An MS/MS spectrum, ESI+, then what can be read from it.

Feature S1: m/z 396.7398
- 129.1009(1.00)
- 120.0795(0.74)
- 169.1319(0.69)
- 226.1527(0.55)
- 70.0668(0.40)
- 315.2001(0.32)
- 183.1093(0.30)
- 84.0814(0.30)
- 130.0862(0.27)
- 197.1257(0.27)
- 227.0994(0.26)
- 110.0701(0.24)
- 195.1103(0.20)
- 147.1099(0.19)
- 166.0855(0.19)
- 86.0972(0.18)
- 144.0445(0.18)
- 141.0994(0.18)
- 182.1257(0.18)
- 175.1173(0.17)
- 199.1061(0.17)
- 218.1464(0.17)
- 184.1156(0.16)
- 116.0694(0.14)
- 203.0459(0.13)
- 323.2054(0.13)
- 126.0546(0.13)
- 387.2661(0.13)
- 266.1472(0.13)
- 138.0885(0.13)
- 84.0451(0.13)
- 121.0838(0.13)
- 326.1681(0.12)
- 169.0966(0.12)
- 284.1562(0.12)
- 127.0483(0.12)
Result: By mass alone: 86.0972 C5H12N+, 84.0814 C5H10N+, 84.0451 C4H6NO+. Retention 3.2 min.

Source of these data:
Source given for the study: food metagenome
MS platform: maXis
Extract: ethanol
Method: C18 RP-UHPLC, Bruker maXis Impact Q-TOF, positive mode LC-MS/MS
Material: food and beverage
Dataset: Global Foodomics dataset 3500
